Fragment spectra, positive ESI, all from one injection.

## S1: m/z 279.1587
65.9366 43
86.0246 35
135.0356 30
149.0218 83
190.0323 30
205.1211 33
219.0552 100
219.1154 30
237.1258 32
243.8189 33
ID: C16H23O4+; most likely C16H22O4 as [M+H]+. No structure assigned. Retention 15.0 min.

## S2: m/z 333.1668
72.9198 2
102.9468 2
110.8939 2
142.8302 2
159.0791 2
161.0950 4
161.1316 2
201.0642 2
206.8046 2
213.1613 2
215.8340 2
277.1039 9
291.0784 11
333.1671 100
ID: Best ion formula, uncertain: C17H26NaO5+. Retention 15.0 min.

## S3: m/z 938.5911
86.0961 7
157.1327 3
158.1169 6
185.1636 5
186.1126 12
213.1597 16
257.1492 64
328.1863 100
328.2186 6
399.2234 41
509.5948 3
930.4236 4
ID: Fragments with one fitting formula: 158.1169 C8H16NO2+, 86.0961 C5H12N+. No formula scored well. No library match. Retention 15.4 min.

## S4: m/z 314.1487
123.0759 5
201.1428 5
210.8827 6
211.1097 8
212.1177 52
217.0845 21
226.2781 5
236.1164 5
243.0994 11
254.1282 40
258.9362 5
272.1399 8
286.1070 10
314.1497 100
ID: Losses from the precursor: C2H4O2 to 254.1282. Formula candidates: C17H20N3O3+ 0.15. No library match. Retention 15.0 min.

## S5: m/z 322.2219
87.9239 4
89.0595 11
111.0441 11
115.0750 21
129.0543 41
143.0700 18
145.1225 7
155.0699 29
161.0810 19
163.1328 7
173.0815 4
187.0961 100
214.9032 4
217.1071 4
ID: The ion is C15H32NO6+. (p = 1.00). Retention 15.1 min.
Peak formulas, by exact mass: 89.0595 C4H9O2+; 111.0441 C6H7O2+; 115.0750 C6H11O2+; 129.0543 C6H9O3+; 143.0700 C7H11O3+; 145.1225 C8H17O2+; 155.0699 C8H11O3+; 161.0810 C7H13O4+; 163.1328 C8H19O3+

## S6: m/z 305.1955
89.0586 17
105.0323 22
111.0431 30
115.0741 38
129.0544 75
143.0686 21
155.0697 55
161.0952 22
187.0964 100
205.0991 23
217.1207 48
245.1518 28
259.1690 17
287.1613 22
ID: Best ion formula, uncertain: C15H29O6+. (p = 0.76). Retention 15.1 min.
Structure candidates for C15H28O6 [M+H]+, most likely first: CC(C)OCC(C)OCC(C)OC(=O)CCCCC(=O)O, p=0.06; CCCOCC(C)OCC(C)OC(=O)CCCCC(=O)O, p=0.05; 6-oxo-6-[2-(2-propoxypropoxy)propoxy]hexanoic acid, CCCOC(C)COC(C)COC(=O)CCCCC(=O)O, p=0.04; other, p=0.85
Peak formulas, by exact mass: 89.0586 C4H9O2+; 105.0323 C7H5O+; 111.0431 C6H7O2+; 115.0741 C6H11O2+; 129.0544 C6H9O3+; 155.0697 C8H11O3+; 161.0952 C11H13O+; 187.0964 C9H15O4+

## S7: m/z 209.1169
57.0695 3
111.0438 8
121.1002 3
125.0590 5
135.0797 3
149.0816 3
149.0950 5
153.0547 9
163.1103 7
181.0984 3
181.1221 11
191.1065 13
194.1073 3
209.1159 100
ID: C12H17O3+; most likely C12H16O3 as [M+H]+. No structure assigned. (p = 0.79). Retention 15.0 min.
Peak formulas, by exact mass: 57.0695 C4H9+; 111.0438 C6H7O2+ (C6H10O lost); 121.1002 C9H13+ (C3H4O3 lost); 125.0590 C7H9O2+ (C5H8O lost); 135.0797 C9H11O+ (C3H6O2 lost); 149.0950 C10H13O+ (C2H4O2 lost); 153.0547 C8H9O3+ (C4H8 lost); 181.1221 C11H17O2+ (CO lost); 191.1065 C12H15O2+ (H2O lost); 209.1159 C12H17O3+ precursor

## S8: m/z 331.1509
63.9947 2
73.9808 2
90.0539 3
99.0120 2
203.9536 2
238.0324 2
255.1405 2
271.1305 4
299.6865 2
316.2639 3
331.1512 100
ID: Best ion formula, uncertain: C17H24NaO5+. Retention 15.0 min.

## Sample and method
Source given for the study: environmental samples
Acquired on: Q Exactive
Preparation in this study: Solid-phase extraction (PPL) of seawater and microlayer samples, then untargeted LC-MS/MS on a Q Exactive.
Extract: solid-phase extraction (PPL)
Material: sea surface microlayer
Setting: seaspray mesocosm
Project: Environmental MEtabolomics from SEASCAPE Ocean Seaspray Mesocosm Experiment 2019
